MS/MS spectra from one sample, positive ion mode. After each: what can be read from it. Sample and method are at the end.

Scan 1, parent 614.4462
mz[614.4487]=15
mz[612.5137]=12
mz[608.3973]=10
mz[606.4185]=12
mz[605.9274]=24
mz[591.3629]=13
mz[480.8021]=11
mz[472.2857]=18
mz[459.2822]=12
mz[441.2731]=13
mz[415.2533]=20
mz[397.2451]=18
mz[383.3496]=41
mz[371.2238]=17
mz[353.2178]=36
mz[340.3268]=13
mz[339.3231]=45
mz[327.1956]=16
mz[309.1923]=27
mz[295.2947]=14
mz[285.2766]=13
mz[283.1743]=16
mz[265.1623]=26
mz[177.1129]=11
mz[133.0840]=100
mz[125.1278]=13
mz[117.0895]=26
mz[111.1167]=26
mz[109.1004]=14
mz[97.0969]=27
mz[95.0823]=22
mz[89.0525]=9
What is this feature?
Ion formula probably C30H64NO11+. It comes off at 32.2 min.
Assigned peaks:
109.1004 = C8H13+
111.1167 = C8H15+
117.0895 = C6H13O2+
133.0840 = C6H13O3+
177.1129 = C8H17O4+
265.1623 = C12H25O6+
283.1743 = C12H27O7+
285.2766 = C18H37O2+
327.1956 = C21H27O3+
353.2178 = C16H33O8+
371.2238 = C16H35O9+
397.2451 = C18H37O9+
415.2533 = C18H39O10+
459.2822 = C20H43O11+
614.4487 = C30H64NO11+ (precursor)

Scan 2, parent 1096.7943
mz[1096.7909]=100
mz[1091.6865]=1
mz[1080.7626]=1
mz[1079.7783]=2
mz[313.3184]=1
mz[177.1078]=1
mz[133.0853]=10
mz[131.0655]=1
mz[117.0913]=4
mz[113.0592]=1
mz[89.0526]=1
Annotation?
C54H114NO20+; most likely C54H110O20 as [M+NH4]+. No structure assigned. It comes off at 32.2 min.
Assigned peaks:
113.0592 = C6H9O2+
117.0913 = C6H13O2+
133.0853 = C6H13O3+
1080.7626 = C53H110NO20+
1096.7909 = C54H114NO20+ (precursor)
Structure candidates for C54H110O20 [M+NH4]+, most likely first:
CCCCCCCCCCCCCCCCOCCOCCOCCOCCOCCOCCOCCOCCOCCOCCOCCOCCOCCOCCOCCOCCOCCOCCOCCO, p=48%
none of these, p=52%

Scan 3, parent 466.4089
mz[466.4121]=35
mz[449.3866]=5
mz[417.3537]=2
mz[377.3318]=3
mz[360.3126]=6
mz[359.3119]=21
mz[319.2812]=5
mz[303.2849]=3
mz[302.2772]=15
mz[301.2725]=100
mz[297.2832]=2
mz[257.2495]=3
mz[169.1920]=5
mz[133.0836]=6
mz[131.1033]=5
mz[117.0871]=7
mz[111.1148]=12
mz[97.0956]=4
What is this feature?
C25H56NO6+; most likely C25H52O6 as [M+NH4]+. No structure assigned. Some main peaks are unassigned, so the spectrum may be mixed. It comes off at 32.2 min.

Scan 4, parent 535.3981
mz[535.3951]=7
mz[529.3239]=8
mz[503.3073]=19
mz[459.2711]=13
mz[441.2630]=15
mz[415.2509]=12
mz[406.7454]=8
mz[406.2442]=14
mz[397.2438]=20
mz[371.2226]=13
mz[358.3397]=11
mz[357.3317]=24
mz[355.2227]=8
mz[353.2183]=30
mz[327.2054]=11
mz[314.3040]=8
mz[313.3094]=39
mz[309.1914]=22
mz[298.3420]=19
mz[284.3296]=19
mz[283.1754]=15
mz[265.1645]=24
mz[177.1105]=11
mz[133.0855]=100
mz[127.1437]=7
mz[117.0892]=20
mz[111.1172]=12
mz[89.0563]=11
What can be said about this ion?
Ion formula probably C32H55O6+. It comes off at 32.2 min.
Assigned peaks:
111.1172 = C8H15+
117.0892 = C6H13O2+
265.1645 = C12H25O6+
313.3094 = C20H41O2+
357.3317 = C22H45O3+
535.3951 = C32H55O6+ (precursor)

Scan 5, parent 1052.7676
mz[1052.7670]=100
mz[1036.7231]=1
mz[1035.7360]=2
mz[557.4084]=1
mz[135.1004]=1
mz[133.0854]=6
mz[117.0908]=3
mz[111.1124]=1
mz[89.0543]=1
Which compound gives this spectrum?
Ion formula probably C52H110NO19+. It comes off at 32.2 min.
Assigned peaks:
117.0908 = C6H13O2+
133.0854 = C6H13O3+
135.1004 = C6H15O3+
1035.7360 = C52H107O19+
1036.7231 = C51H106NO19+
1052.7670 = C52H110NO19+ (precursor)

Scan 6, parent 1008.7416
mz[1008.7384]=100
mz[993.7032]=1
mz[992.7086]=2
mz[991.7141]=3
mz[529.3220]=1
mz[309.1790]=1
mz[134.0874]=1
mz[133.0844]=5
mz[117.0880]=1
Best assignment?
Ion formula probably C50H106NO18+. It comes off at 32.3 min.
Assigned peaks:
133.0844 = C6H13O3+
991.7141 = C50H103O18+
992.7086 = C49H102NO18+
1008.7384 = C50H106NO18+ (precursor)

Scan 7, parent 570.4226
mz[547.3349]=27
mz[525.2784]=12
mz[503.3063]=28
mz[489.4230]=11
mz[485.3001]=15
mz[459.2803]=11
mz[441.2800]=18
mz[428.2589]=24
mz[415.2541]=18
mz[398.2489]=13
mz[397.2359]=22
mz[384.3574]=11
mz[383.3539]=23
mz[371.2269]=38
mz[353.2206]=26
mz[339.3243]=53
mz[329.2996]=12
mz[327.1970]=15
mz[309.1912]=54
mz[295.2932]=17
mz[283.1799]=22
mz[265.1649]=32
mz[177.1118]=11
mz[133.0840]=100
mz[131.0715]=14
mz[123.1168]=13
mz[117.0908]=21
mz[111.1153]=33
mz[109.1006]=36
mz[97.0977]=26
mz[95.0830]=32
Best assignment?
Small ions: 123.1168 C9H15+, 111.1153 C8H15+. Formula: undetermined. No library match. It comes off at 32.3 min.

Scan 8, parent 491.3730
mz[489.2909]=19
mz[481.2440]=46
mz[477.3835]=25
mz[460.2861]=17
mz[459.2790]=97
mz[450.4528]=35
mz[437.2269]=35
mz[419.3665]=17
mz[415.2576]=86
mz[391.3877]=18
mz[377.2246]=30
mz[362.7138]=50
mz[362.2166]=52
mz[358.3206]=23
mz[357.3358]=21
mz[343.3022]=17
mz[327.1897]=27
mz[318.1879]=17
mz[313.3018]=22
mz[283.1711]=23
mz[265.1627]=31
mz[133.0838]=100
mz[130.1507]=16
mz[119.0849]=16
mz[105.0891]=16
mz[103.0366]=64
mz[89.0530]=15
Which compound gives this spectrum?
Ion formula probably C30H51O5+. Some main peaks are unassigned, so the spectrum may be mixed. It comes off at 32.4 min.

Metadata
Source: Bacillus subtilis
Mass spectrometer: micrOTOF-Q II
Preparation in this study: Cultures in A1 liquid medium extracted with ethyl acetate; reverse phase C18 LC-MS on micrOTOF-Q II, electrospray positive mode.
Material: bacterial culture extract
Extract: ethyl acetate
Medium: A1 liquid medium
Method: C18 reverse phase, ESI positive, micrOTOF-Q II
Insecticidal activity class: C
Dataset: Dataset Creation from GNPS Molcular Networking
